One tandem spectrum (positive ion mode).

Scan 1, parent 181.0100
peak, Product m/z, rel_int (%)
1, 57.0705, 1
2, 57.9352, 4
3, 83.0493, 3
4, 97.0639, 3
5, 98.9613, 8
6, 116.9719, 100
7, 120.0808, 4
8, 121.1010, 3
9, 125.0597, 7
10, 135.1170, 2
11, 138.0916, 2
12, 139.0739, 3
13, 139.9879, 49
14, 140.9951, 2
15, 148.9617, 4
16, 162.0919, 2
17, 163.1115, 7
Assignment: Likely inorganic or metal-containing ion. A better scan would help confirm this. RT 6.6 min.

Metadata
Organism or sample type: Homo sapiens
Mass spectrometer: Q Exactive
Sample: material: feces; extract: ethanol-water (9:1); method: C18 positive ESI, Q Exactive; clinical group: healthy
Study: Amerindians UrbanizationGradient
MassIVE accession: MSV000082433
